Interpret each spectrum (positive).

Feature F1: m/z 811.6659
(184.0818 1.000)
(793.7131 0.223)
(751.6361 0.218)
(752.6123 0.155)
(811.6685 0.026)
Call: Tentative composition C47H92N2O6P+. A better scan would help confirm this. It comes off at 22.4 min.

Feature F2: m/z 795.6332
(612.5692 1.000)
(613.5729 0.398)
(736.5616 0.345) (C41H80NNaO6P+ loss of C3H9N)
(146.9819 0.182) (C2H5NaO4P+)
(737.5655 0.149)
(572.5769 0.032)
(590.5887 0.025)
(184.0736 0.020)
Call: Ion C44H89N2NaO6P+, likely [M+Na]+ of C44H89N2O6P; structure open. Class: Sphingolipids. Confidence 0.78. It comes off at 22.5 min.

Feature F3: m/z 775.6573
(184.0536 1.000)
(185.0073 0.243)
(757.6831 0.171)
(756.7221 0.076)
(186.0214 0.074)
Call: Tentative composition C44H90N2O6P+. What was isolated is the M+2 isotope of that ion. It comes off at 22.5 min.

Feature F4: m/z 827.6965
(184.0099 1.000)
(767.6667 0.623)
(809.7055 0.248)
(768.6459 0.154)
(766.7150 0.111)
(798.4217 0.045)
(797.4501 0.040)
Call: Tentative composition C48H96N2O6P+. A better scan would help confirm this. It comes off at 23.6 min.

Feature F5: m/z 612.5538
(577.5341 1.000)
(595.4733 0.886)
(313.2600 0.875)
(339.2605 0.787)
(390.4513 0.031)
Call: Tentative composition C37H74NO5+. A better scan would help confirm this. It comes off at 23.1 min.

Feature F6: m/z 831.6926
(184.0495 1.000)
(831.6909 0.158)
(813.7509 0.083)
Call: Ion C47H96N2O7P+, likely [M+H]+ of C47H95N2O7P; structure open. A better scan would help confirm this. Confidence 0.78. It comes off at 22.4 min.

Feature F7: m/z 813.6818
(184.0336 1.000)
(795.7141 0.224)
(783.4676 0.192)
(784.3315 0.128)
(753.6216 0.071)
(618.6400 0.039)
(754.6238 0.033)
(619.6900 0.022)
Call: Tentative composition C47H94N2O6P+. A better scan would help confirm this. Much of the strong signal is not assigned to this ion. It comes off at 23.5 min.

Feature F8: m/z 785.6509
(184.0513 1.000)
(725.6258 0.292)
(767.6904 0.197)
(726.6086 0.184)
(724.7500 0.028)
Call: Likely the lipid SM 40:2;O2 (C45H89N2O6P, [M+H]+). Confidence 0.73. It comes off at 22.4 min.

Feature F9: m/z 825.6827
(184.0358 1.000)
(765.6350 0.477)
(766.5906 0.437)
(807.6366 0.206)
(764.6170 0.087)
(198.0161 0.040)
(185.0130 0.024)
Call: Tentative composition C48H94N2O6P+. A better scan would help confirm this. It comes off at 22.7 min.

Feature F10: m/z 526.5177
(526.5190 1.000) (precursor)
(270.2791 0.480) (C17H36NO+)
(283.2633 0.377) (C18H35O2+)
(298.3104 0.071) (C19H40NO+)
(255.2321 0.055) (C16H31O2+)
(288.2896 0.025) (C17H38NO2+)
Call: The ion is C33H68NO3+. A better scan would help confirm this. Confidence 0.97. It comes off at 22.7 min.

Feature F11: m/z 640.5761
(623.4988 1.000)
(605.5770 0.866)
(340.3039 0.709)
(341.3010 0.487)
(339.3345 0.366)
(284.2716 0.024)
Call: Tentative composition C39H76NO5+. What was isolated is the M+2 isotope of that ion. It comes off at 23.2 min.

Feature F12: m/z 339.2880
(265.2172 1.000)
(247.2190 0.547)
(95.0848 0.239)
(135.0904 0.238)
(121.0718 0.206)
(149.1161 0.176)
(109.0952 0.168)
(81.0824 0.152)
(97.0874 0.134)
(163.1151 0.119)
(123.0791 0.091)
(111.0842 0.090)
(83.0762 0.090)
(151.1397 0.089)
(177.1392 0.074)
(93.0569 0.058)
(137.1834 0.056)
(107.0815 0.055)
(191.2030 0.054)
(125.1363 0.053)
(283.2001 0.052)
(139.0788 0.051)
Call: Tentative composition C21H39O3+. Possibly formed in the source. It comes off at 23.1 min.

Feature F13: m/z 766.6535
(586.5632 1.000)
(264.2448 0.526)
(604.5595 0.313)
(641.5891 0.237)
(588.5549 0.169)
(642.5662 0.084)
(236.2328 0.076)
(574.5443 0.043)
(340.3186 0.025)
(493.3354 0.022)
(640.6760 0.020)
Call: The ion is C46H88NO7+. A better scan would help confirm this. It comes off at 23.4 min.

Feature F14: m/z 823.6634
(640.6008 1.000)
(764.5935 0.436) (C43H84NNaO6P+ loss of C3H9N)
(641.6041 0.369)
(765.5963 0.181)
(146.9819 0.145) (C2H5NaO4P+)
(823.6674 0.035) (precursor)
(618.6191 0.025)
(600.6084 0.024)
Call: Ion C46H93N2NaO6P+, likely [M+Na]+ of C46H93N2O6P; structure open. Class: Sphingolipids. Confidence 0.90. It comes off at 23.5 min.

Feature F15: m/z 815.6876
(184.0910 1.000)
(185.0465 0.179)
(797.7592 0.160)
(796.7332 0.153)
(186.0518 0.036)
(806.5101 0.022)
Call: Tentative composition C47H94N2O6P+. What was isolated is the M+2 isotope of that ion. It comes off at 23.1 min.

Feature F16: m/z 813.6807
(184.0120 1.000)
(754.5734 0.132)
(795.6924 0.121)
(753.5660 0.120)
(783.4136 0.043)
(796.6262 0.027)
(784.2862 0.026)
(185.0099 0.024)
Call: The ion is C47H94N2O6P+. A better scan would help confirm this. It comes off at 22.5 min.

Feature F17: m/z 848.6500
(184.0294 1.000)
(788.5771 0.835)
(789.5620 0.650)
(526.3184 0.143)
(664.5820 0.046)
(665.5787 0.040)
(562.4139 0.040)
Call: Tentative composition C50H91NO7P+. A better scan would help confirm this. It comes off at 22.5 min.

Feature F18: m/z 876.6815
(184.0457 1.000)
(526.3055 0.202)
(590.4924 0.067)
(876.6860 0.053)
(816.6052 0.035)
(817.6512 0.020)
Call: Tentative composition C52H95NO7P+. A better scan would help confirm this. It comes off at 23.5 min.

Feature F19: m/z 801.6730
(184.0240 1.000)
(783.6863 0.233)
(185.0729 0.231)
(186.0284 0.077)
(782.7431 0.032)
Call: Tentative composition C46H92N2O6P+. What was isolated is the M+2 isotope of that ion. It comes off at 22.7 min.

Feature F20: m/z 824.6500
(184.0161 1.000) (C7H7NO3P+)
(764.6443 0.508) (C47H89O5P+•)
(765.6295 0.282)
(763.8211 0.047)
(538.3871 0.024)
Call: Ion C48H91NO7P+, likely [M+H]+ of C48H90NO7P; structure open. A better scan would help confirm this. Confidence 0.73. It comes off at 22.9 min.

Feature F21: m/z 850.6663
(184.0397 1.000) (C11H6NO2+)
(850.6578 0.260) (precursor)
(790.5788 0.156)
(791.5952 0.081) (C47H84O7P+ loss of C3H9N)
(564.5271 0.024)
(667.5818 0.022)
Call: A weak lead: PC O-42:5, C50H92NO7P, [M+H]+. Confidence 0.59. It comes off at 22.8 min.

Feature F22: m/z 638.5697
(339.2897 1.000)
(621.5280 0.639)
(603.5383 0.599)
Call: Ion C39H76NO5+, likely [M+NH4]+ of C39H72O5; structure open. It comes off at 23.1 min.

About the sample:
Species: Homo sapiens
Material: plasma
Method: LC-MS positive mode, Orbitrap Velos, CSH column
Extract: modified Folch chloroform/methanol
Data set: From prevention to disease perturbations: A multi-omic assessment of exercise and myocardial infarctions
